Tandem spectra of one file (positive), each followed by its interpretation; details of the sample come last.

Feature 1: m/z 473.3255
**large (above 30% of base peak)** 180.1020
**medium (5-30%)** 95.0854 [C7H11+]	105.0697 [C8H9+]	107.0856 [C8H11+]	109.1012 [C8H13+]	119.0853 [C9H11+]	133.1014 [C10H13+]	145.1013 [C11H13+]	147.1168 [C11H15+]	159.1168 [C12H15+]	161.1324 [C12H17+]	163.1481 [C12H19+]	173.1327 [C13H17+]	175.1482 [C13H19+]	181.1055	185.1324 [C14H17+]	187.1483 [C14H19+]	189.1275 [C13H17O+]	201.1639 [C15H21+]	303.1688	347.1598	409.3074
Annotation: Ion formula probably C29H45O5+. Observed at 3.8 min.

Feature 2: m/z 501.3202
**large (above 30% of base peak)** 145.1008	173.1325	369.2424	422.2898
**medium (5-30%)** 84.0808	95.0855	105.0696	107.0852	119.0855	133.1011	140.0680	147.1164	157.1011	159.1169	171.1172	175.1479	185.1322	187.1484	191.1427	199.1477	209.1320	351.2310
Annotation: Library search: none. No confident formula. Low-mass fragments fit 173.1325 C13H17+, 171.1172 C13H15+, 159.1169 C12H15+, 157.1011 C12H13+, 147.1164 C11H15+, 145.1008 C11H13+, 133.1011 C10H13+, 119.0855 C9H11+, 107.0852 C8H11+, 105.0696 C8H9+, 95.0855 C7H11+, 84.0808 C5H10N+. Often a marker: 84.0808 (lysine or pipecolate immonium); isomers are possible. Observed at 4.1 min.

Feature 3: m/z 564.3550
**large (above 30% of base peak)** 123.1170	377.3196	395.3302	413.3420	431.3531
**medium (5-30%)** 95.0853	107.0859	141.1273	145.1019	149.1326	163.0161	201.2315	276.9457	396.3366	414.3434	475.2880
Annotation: Ion C28H54NO8S+, likely [M+NH4]+ of C28H50O8S; structure open. Observed at 5.0 min.

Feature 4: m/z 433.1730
**large (above 30% of base peak)** 433.1723 [C23H26N2NaO5+ precursor]
**small (below 5%)** 55.8900	72.9705	84.0809 [C5H10N+]	86.0965 [C5H12N+]	89.0593	91.0540 [C7H7+]	109.1008 [C8H13+]	146.0806 [C6H12NO3+]	181.9161	374.0863	412.9718
Annotation: Ion formula probably C23H26N2NaO5+. Observed at 3.8 min.

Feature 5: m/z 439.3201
**large (above 30% of base peak)** 95.0855 [C7H11+]	109.1009 [C8H13+]	119.0856 [C9H11+]	144.1019	145.1015 [C11H13+]	173.1324 [C13H17+]	189.1636 [C14H21+]	191.1794 [C14H23+]	203.1794 [C15H23+]
**medium (5-30%)** 81.0701 [C6H9+]	107.0855 [C8H11+]	121.1011 [C9H13+]	131.0853 [C10H11+]	133.1009 [C10H13+]	135.1167 [C10H15+]	147.1165 [C11H15+]	149.1326 [C11H17+]	175.1482 [C13H19+]	187.1480 [C14H19+]	201.1631 [C15H21+]	205.1949 [C15H25+]	439.3214 [C29H43O3+ precursor]
Annotation: The ion is C29H43O3+. Observed at 4.8 min.

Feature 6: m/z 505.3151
**large (above 30% of base peak)** 104.1069
**medium (5-30%)** 81.0701 [C6H9+]	93.0699 [C7H9+]	95.0854 [C7H11+]	105.0699 [C8H9+]	107.0856 [C8H11+]	109.1010 [C8H13+]	119.0858 [C9H11+]	121.1007 [C9H13+]	133.1012 [C10H13+]	135.1167 [C10H15+]	145.1017 [C11H13+]	147.1171 [C11H15+]	157.1011 [C12H13+]	159.1172 [C12H15+]	161.1320 [C12H17+]	171.1164 [C13H15+]	173.1326 [C13H17+]	175.1479 [C13H19+]	187.1485 [C14H19+]	233.1541 [C15H21O2+]	423.2872
Annotation: Ion C29H45O7+, likely [M+H]+ of C29H44O7; structure open. Observed at 4.5 min.

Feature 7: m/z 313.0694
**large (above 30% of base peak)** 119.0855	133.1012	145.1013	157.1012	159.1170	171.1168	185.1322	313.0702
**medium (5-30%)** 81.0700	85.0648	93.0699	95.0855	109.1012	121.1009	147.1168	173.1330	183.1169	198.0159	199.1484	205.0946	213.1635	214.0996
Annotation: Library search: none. No confident formula. Low-mass fragments fit 157.1012 C12H13+, 145.1013 C11H13+, 119.0855 C9H11+, 109.1012 C8H13+, 95.0855 C7H11+, 93.0699 C7H9+, 85.0648 C5H9O+, 81.0700 C6H9+. Observed at 4.5 min.

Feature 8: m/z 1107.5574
**large (above 30% of base peak)** 85.0284 [C4H5O2+]	91.0389 [C3H7O3+]	97.0285 [C5H5O2+]	109.1010 [C8H13+]	127.0388 [C6H7O3+]	141.0183 [C6H5O4+]	145.0495 [C6H9O4+]	149.1327 [C11H17+]	163.0598 [C6H11O5+]	421.3465 [C30H45O+]	439.3566 [C30H47O2+]
**medium (5-30%)** 73.0287 [C3H5O2+]	95.0856 [C7H11+]	107.0856 [C8H11+]	119.0853 [C9H11+]	135.1167 [C10H15+]	147.1166 [C11H15+]	175.1479 [C13H19+]	189.1638 [C14H21+]	201.1634 [C15H21+]	215.1800 [C16H23+]	219.1747 [C15H23O+]
Annotation: Tentatively CC1(C)CC2C3=CCC4C5(C)CCC(OC6OC(C(=O)O)C(O)C(O)C6OC6OC(CO)C(O)C(O)C6OC6OC(CO)C(O)C(O)C6O)C(C)(CO)C5CCC4(C)C3(C)CCC2(C)C(OC2OCC(O)C(O)C2O)C1O or a related isomer (C53H86O24, [M+H]+). Observed at 3.8 min.
Chance of each structure for C53H86O24 [M+H]+: Soyasaponin A2, CC1(C)CC2C3=CCC4C5(C)CCC(OC6OC(C(=O)O)C(O)C(O)C6OC6OC(CO)C(O)C(O)C6O)C(C)(CO)C5CCC4(C)C3(C)CCC2(C)C(OC2OCC(O)C(OC3OC(CO)C(O)C(O)C3O)C2O)C1O, p=0.30 | CC1(C)CC2C3=CCC4C5(C)CCC(OC6OC(C(=O)O)C(O)C(O)C6OC6OC(CO)C(O)C(O)C6O)C(C)(CO)C5CCC4(C)C3(C)CCC2(C)C(OC2OCC(O)C(O)C2OC2OC(CO)C(O)C(O)C2O)C1O, p=0.12 | CC1(C)CC2C3=CCC4C5(C)CCC(OC6OC(C(=O)O)C(O)C(O)C6OC6OC(CO)C(O)C(O)C6OC6OC(CO)C(O)C(O)C6O)C(C)(CO)C5CCC4(C)C3(C)CCC2(C)C(OC2OCC(O)C(O)C2O)C1O, p=0.06 | CC1(C)CC(O)C2(CO)C(O)CC3(C)C(=CCC4C5(C)CCC(OC6OC(C(=O)O)C(O)C(OC7OCC(O)C(O)C7OC7OC(CO)C(O)C(O)C7O)C6OC6OC(CO)C(O)C(O)C6O)C(C)(C)C5CCC43C)C2C1, p=0.06 | not listed, p=0.46

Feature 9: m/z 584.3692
**large (above 30% of base peak)** 104.1069 [C5H14NO+]
**medium (5-30%)** 86.0962 [C5H12N+]	144.0655 [C6H10NO3+]	184.0736 [C5H15NO4P+]	189.1631 [C14H21+]	201.1634 [C15H21+]	203.1791 [C15H23+]	584.3702 [C31H55NO7P+ precursor]
**small (below 5%)** 95.0854 [C7H11+]	109.1012 [C8H13+]	124.9998	135.1171	184.0875	191.1794 [C14H23+]
Annotation: Ion formula probably C31H55NO7P+. Class: Glycerophospholipids. A better scan would help confirm this. Observed at 6.0 min.

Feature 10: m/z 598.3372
**large (above 30% of base peak)** 162.0550	190.0497	208.0604
**medium (5-30%)** 146.0597	209.0633	355.2630
**small (below 5%)** 163.0585	356.2668
Annotation: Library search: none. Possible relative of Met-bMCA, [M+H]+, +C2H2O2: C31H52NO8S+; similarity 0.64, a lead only. No confident formula. Observed at 5.6 min.

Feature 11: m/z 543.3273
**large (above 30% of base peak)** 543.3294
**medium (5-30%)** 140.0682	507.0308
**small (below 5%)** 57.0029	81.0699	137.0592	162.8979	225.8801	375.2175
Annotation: The ion is C30H48NaO7+. Another ion of the same compound would help confirm this. Observed at 4.4 min.

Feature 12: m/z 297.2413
**large (above 30% of base peak)** 67.0545 [C5H7+]	81.0700 [C6H9+]	95.0854 [C7H11+]	123.1168 [C9H15+]	232.9279	250.9384	279.2308 [C18H31O2+ (H2O lost)]
**medium (5-30%)** 55.0547 [C4H7+]	69.0702 [C5H9+]	84.9596	93.0700 [C7H9+]	97.1010 [C7H13+]	107.0855 [C8H11+]	109.1012 [C8H13+]	119.0859 [C9H11+]	121.1012 [C9H13+]	133.1010 [C10H13+]	147.1167 [C11H15+]	158.9274	176.9376	204.9332	214.9171
Annotation: The ion is C18H33O3+. Observed at 4.5 min.

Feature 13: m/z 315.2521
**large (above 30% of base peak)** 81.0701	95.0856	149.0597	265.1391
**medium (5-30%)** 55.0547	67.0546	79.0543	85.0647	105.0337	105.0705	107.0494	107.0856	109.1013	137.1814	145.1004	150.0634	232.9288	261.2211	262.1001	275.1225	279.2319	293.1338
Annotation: Ion formula probably C18H35O4+. Observed at 4.4 min.

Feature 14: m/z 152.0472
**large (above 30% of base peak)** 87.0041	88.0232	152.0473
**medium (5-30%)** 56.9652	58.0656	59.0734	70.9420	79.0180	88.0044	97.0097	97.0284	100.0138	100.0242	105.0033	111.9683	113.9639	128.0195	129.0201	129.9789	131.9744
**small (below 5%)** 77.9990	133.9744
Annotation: Ion formula probably C6H11KNO+. Another ion of the same compound would help confirm this. Much of the strong signal is not assigned to this ion. Observed at 5.1 min.

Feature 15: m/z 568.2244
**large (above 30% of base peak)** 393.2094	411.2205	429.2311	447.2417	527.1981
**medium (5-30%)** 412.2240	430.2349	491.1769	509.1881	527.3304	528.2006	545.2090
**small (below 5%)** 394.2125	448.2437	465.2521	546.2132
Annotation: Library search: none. No confident formula. Observed at 4.3 min.

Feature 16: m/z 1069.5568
**large (above 30% of base peak)** 85.0285 [C4H5O2+]	95.0855 [C7H11+]	109.1011 [C8H13+]	127.0390 [C6H7O3+]	141.0181 [C6H5O4+]	145.0496 [C6H9O4+]	405.3520 [C30H45+]	423.3622 [C30H47O+]
**medium (5-30%)** 71.0494 [C4H7O+]	107.0855 [C8H11+]	129.0544 [C6H9O3+]	135.1172 [C10H15+]	147.1169 [C11H15+]	149.1328 [C11H17+]	161.1329 [C12H17+]	175.1476 [C13H19+]	177.1640 [C13H21+]	189.1638 [C14H21+]	201.1631 [C15H21+]	203.1796 [C15H23+]	215.1797 [C16H23+]	217.1950 [C16H25+]
Annotation: Likely Soyasaponin bg, CC1=C(O)C(=O)CC(OC2CC(C)(C)CC3C4=CCC5C6(C)CCC(OC7OC(C(=O)O)C(O)C(O)C7OC7OC(CO)C(O)C(O)C7OC7OC(C)C(O)C(O)C7O)C(C)(CO)C6CCC5(C)C4(C)CCC23C)O1 or a close isomer (C54H84O21, [M+H]+). Observed at 5.4 min.
Chance of each structure: Soyasaponin bg, CC1=C(O)C(=O)CC(OC2CC(C)(C)CC3C4=CCC5C6(C)CCC(OC7OC(C(=O)O)C(O)C(O)C7OC7OC(CO)C(O)C(O)C7OC7OC(C)C(O)C(O)C7O)C(C)(CO)C6CCC5(C)C4(C)CCC23C)O1 as [M+H]+, p=0.21 | Primulic acid, CC1OC(OC2C(OC3CCC4(C)C(CCC5(C)C4CC=C4C6CC(C)(C)CCC6(CO)C(O)CC45C)C3(C)C)OC(C(=O)O)C(OC3OC(COC4OC(CO)C(O)C(O)C4O)C(O)C(O)C3O)C2O)C(O)C(O)C1O as [M+H-2H2O]+, p=0.03 | not listed, p=0.76

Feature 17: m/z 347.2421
**large (above 30% of base peak)** 81.0700 [C6H9+]	95.0854 [C7H11+]	121.1010 [C9H13+]	275.2000 [C18H27O2+ (H8O4 lost)]	293.2101 [C18H29O3+ (3 H2O lost)]
**medium (5-30%)** 67.0546 [C5H7+]	91.0542 [C7H7+]	93.0697 [C7H9+]	107.0853 [C8H11+]	109.1009 [C8H13+]	111.0804 [C7H11O+]	119.0853 [C9H11+]	131.0858 [C10H11+]	133.1012 [C10H13+]	135.1166 [C10H15+]	145.1011 [C11H13+]	147.1166 [C11H15+]	167.1075 [C10H15O2+]	195.1379	235.1691 [C15H23O2+]	257.1897 [C18H25O+ (H10O5 lost)]	276.2024
Annotation: Ion C18H35O6+, likely [M+H]+ of C18H34O6; structure open. Observed at 4.3 min.
Chance of each structure for C18H34O6 [M+H]+: Phloionic acid, O=C(O)CCCCCCCC(O)C(O)CCCCCCCC(=O)O, p=0.30 | not listed, p=0.70

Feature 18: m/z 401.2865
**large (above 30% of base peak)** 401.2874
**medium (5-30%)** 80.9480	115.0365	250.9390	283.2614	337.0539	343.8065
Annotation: Ion formula probably C20H42NaO6+. A better scan would help confirm this. Observed at 6.1 min.

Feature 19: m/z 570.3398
**large (above 30% of base peak)** 104.1070 [C5H14NO+]	184.0734 [C5H15NO4P+]
**medium (5-30%)** 86.0966 [C5H12N+]	412.2111 [C17H35NO8P+]
**small (below 5%)** 125.0003	552.3308
Annotation: A weak lead: LPC 18:1;O3, C26H52NO10P, [M+H]+. Observed at 3.8 min.

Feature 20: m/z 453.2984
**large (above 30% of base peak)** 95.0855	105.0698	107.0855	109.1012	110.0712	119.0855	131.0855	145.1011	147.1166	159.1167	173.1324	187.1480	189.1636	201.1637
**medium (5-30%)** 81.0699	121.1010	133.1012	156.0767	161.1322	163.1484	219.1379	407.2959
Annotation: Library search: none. No confident formula. Low-mass fragments fit 173.1324 C13H17+, 163.1484 C12H19+, 161.1322 C12H17+, 159.1167 C12H15+, 156.0767 C6H10N3O2+, 147.1166 C11H15+, 145.1011 C11H13+, 133.1012 C10H13+, 131.0855 C10H11+, 121.1010 C9H13+, 119.0855 C9H11+, 110.0712 C5H8N3+, 109.1012 C8H13+, 107.0855 C8H11+, 105.0698 C8H9+, 95.0855 C7H11+, 81.0699 C6H9+. Often a marker: 110.0712 (histidine immonium); isomers are possible. Observed at 4.1 min.

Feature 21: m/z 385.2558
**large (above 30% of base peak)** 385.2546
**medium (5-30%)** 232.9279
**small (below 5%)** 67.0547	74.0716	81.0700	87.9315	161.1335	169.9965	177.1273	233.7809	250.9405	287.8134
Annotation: The ion is C19H38NaO6+. Another ion of the same compound would help confirm this. Observed at 4.2 min.

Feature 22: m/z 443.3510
**large (above 30% of base peak)** 135.1171 [C10H15+]	140.0681
**medium (5-30%)** 81.0701 [C6H9+]	95.0853 [C7H11+]	105.0698 [C8H9+]	107.0854 [C8H11+]	109.1012 [C8H13+]	119.0854 [C9H11+]	121.1011 [C9H13+]	133.1013 [C10H13+]	145.1013 [C11H13+]	149.1332 [C11H17+]	153.0998	159.1165 [C12H15+]	171.1168 [C13H15+]	173.1319 [C13H17+]	175.1476 [C13H19+]	177.1631 [C13H21+]	187.1488 [C14H19+]	189.1626	201.1637 [C15H21+]	232.9277
Annotation: Ion formula probably C29H47O3+. Observed at 5.4 min.

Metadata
Organism: Mus musculus
MS platform: Q Exactive
Study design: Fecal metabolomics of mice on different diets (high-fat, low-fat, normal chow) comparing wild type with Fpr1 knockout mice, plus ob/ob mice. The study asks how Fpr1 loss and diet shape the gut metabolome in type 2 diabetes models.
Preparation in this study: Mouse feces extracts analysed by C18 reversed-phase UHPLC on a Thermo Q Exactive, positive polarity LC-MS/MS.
Material: feces
Medium: normal chow diet
Genotype: Fpr1 knockout
Project: SEED - Fpr1
